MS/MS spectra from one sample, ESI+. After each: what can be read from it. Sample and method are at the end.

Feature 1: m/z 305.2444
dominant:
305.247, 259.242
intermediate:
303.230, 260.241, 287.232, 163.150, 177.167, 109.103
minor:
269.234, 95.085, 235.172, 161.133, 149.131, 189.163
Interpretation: Best ion formula, uncertain: C20H33O2+. Retention time: 442 s.
Assigned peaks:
m/z 95.085 C7H11+
m/z 109.103 C8H13+
m/z 149.131 C11H17+
m/z 161.133 C12H17+
m/z 163.150 C12H19+
m/z 189.163 C14H21+
m/z 259.242 C19H31+
m/z 305.247 precursor

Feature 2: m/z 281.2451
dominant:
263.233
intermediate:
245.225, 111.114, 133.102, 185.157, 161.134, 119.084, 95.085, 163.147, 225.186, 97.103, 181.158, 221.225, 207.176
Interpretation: Best ion formula, uncertain: C18H33O2+. Retention time: 443 s.

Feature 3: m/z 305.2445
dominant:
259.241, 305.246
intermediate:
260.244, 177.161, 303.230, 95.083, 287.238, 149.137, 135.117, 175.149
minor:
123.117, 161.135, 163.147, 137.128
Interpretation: Best ion formula, uncertain: C20H33O2+. Retention time: 443 s.
Assigned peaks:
m/z 123.117 C9H15+
m/z 135.117 C10H15+
m/z 163.147 C12H19+
m/z 175.149 C13H19+
m/z 259.241 C19H31+
m/z 287.238 C20H31O+
m/z 305.246 precursor

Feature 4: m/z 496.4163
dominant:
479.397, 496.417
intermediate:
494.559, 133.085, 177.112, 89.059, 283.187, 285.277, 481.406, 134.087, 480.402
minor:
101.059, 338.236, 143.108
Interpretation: Best ion formula, uncertain: C26H58NO7+. A better scan would help confirm this. Retention time: 443 s.
Ranked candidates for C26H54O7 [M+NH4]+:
3,6,9,12,15,18-Hexaoxadotriacontan-1-ol, CCCCCCCCCCCCCCOCCOCCOCCOCCOCCOCCO, p=24%
not listed, p=76%
Assigned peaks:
m/z 101.059 C5H9O2+
m/z 143.108 C8H15O2+
m/z 479.397 C26H55O7+
m/z 496.417 precursor

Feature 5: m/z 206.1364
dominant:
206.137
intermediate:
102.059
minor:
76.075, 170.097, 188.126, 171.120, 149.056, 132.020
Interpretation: Ion formula C9H20NO4+; adduct and structure open. A better scan would help confirm this. Retention time: 444 s.

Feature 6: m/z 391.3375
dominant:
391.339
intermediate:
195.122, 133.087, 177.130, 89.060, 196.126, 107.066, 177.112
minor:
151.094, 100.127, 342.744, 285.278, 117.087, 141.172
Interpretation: Best ion formula, uncertain: C22H47O5+. Possibly formed in the source. Retention time: 446 s.
Assigned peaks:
m/z 195.122 C8H19O5+
m/z 285.278 C18H37O2+
m/z 391.339 precursor

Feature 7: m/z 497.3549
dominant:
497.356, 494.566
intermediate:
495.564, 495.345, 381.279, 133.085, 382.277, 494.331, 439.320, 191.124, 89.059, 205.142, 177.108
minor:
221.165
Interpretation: Small ions: 89.059 C4H9O2+. Formula: undetermined. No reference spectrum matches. Retention time: 450 s.

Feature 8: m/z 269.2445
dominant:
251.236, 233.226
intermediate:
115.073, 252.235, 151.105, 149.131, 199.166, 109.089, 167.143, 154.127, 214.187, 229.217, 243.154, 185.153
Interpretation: Best ion formula, uncertain: C17H33O2+. Some main peaks are unassigned, so the spectrum may be mixed. Retention time: 453 s.

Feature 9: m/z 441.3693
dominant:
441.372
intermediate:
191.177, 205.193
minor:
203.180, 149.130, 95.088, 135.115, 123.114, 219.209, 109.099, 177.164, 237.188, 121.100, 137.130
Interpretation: Best ion formula, uncertain: C30H49O2+. Retention time: 453 s.
Assigned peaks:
m/z 109.099 C8H13+
m/z 121.100 C9H13+
m/z 135.115 C10H15+
m/z 177.164 C13H21+
m/z 191.177 C14H23+
m/z 203.180 C15H23+
m/z 205.193 C15H25+
m/z 219.209 C16H27+
m/z 441.372 precursor

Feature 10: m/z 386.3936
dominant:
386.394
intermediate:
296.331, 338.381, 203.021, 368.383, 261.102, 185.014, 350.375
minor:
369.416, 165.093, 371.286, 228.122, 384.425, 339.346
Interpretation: Losses from the precursor: H2O to 368.383, 2 H2O to 350.375. Formula: undetermined. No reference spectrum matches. Retention time: 458 s.

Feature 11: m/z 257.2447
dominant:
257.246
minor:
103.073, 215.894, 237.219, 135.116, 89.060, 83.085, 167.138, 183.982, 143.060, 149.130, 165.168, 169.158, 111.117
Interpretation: Ion formula C16H33O2+; adduct and structure open. A better scan would help confirm this. Retention time: 461 s.

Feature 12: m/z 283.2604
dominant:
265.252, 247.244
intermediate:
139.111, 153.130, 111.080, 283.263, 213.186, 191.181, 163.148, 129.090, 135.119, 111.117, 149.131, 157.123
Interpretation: Best ion formula, uncertain: C18H35O2+. Retention time: 466 s.
Assigned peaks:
m/z 111.080 C7H11O+
m/z 111.117 C8H15+
m/z 129.090 C7H13O2+
m/z 139.111 C9H15O+
m/z 149.131 C11H17+
m/z 157.123 C9H17O2+
m/z 213.186 C13H25O2+
m/z 247.244 C18H31+
m/z 265.252 C18H33O+
m/z 283.263 precursor

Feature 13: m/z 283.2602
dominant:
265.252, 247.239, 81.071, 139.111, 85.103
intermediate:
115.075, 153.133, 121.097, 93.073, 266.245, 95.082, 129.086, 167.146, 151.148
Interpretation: Best ion formula, uncertain: C18H35O2+. Retention time: 470 s.

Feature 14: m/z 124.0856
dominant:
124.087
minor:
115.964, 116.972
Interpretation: Best ion formula, uncertain: C6H10N3+. A better scan would help confirm this. Retention time: 474 s.

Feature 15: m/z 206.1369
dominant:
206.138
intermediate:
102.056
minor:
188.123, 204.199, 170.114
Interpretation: Ion C9H20NO4+, likely [M+H]+ of C9H19NO4; structure open. Retention time: 480 s.

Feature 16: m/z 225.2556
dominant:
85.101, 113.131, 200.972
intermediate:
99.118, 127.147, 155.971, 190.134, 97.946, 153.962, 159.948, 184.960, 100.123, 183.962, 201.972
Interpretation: Ion formula C16H33+; adduct and structure open. A better scan would help confirm this. Retention time: 481 s.
Assigned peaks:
m/z 85.101 C6H13+
m/z 99.118 C7H15+
m/z 113.131 C8H17+
m/z 127.147 C9H19+

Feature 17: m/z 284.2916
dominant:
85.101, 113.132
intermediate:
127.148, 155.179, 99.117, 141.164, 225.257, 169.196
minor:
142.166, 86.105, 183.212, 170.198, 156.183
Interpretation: Best ion formula, uncertain: C18H38NO+. A better scan would help confirm this. Retention time: 482 s.
Assigned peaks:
m/z 85.101 C6H13+
m/z 99.117 C7H15+
m/z 113.132 C8H17+
m/z 127.148 C9H19+
m/z 141.164 C10H21+
m/z 155.179 C11H23+
m/z 169.196 C12H25+
m/z 183.212 C13H27+
m/z 225.257 C16H33+

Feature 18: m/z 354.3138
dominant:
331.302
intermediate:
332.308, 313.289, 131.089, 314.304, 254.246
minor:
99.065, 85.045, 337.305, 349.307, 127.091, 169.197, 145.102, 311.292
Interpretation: Formula: undetermined. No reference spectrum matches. Retention time: 483 s.

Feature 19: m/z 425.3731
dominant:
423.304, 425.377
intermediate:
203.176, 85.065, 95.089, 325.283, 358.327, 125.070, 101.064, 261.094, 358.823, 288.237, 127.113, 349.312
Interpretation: Best ion formula, uncertain: C30H49O+. A better scan would help confirm this. Some main peaks are unassigned, so the spectrum may be mixed. Retention time: 489 s.

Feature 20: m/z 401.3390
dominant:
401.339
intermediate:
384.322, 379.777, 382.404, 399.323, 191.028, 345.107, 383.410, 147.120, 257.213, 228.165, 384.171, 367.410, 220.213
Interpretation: Best ion formula, uncertain: C27H45O2+. A better scan would help confirm this. Some main peaks are unassigned, so the spectrum may be mixed. Retention time: 491 s.

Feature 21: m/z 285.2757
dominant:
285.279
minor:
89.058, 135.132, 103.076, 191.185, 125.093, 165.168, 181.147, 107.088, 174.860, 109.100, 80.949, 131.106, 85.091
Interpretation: Ion formula C18H37O2+; adduct and structure open. A better scan would help confirm this. Retention time: 492 s.

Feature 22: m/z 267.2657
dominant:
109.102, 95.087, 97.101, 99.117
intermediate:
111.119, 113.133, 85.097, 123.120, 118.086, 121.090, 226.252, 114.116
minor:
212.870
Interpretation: Best ion formula, uncertain: C18H35O+. A better scan would help confirm this. Retention time: 494 s.
Assigned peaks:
m/z 95.087 C7H11+
m/z 97.101 C7H13+
m/z 99.117 C7H15+
m/z 109.102 C8H13+
m/z 113.133 C8H17+

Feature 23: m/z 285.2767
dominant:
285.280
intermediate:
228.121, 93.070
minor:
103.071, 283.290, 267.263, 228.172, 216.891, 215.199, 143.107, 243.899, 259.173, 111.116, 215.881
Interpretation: Ion formula C18H37O2+; adduct and structure open. A better scan would help confirm this. Retention time: 495 s.

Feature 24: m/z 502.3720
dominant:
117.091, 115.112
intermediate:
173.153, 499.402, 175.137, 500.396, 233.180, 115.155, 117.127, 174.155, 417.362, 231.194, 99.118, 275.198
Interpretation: Small ions: 117.127 C7H17O+, 99.118 C7H15+. Formula: undetermined. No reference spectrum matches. Retention time: 499 s.

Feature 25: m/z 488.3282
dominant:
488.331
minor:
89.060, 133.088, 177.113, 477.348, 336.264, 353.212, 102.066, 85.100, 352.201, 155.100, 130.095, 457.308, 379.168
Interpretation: Small ions: 89.060 C4H9O2+, 85.100 C6H13+. Formula: undetermined. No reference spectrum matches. Retention time: 502 s.

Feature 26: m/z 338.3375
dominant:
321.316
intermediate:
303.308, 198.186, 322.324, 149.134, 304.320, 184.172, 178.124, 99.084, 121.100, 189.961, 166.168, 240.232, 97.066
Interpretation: Tentatively the lipid FA 22:1 amide (C22H43NO, [M+H]+). A better scan would help confirm this. Retention time: 503 s.
Assigned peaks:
m/z 97.066 C6H9O+
m/z 121.100 C9H13+
m/z 149.134 C11H17+
m/z 198.186 C12H24NO+
m/z 240.232 C15H30NO+
m/z 303.308 C22H39+
m/z 321.316 C22H41O+

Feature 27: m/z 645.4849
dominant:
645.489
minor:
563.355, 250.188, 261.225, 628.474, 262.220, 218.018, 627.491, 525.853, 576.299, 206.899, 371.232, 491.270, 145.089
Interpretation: Best ion formula, uncertain: C34H70NaO9+. This ion alone may not settle the call. Retention time: 504 s.

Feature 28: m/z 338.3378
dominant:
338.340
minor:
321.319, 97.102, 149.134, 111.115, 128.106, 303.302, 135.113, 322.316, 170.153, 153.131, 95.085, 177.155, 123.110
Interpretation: Probably FA 22:1 amide, C22H43NO, as [M+H]+. A better scan would help confirm this. Retention time: 506 s.
Assigned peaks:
m/z 95.085 C7H11+
m/z 97.102 C7H13+
m/z 111.115 C8H15+
m/z 128.106 C7H14NO+
m/z 149.134 C11H17+
m/z 170.153 C10H20NO+
m/z 303.302 C22H39+
m/z 321.319 C22H41O+
m/z 338.340 precursor

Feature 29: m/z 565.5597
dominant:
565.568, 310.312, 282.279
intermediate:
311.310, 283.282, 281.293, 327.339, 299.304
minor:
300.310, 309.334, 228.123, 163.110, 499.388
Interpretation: [M+H]+ of C36H72N2O2; a weak lead is N-[2-(hexadecanoylamino)ethyl]octadecanamide, CCCCCCCCCCCCCCCCCC(=O)NCCNC(=O)CCCCCCCCCCCCCCC or something close to it. A better scan would help confirm this. Retention time: 509 s.
Ranked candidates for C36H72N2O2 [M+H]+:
N-[2-(hexadecanoylamino)ethyl]octadecanamide, CCCCCCCCCCCCCCCCCC(=O)NCCNC(=O)CCCCCCCCCCCCCCC, p=61%
not listed, p=39%
Assigned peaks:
m/z 163.110 C11H15O+
m/z 281.293 C18H37N2+
m/z 282.279 C18H36NO+
m/z 299.304 C18H39N2O+
m/z 310.312 C20H40NO+
m/z 327.339 C20H43N2O+
m/z 565.568 precursor

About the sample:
Organism or sample type: Homo sapiens
Acquired on: maXis
Preparation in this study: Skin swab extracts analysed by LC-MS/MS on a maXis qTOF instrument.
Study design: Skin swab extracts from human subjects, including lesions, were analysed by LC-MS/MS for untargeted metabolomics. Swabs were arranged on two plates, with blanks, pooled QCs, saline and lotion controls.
This injection: material: skin swab extract
Project: skin swabs
MassIVE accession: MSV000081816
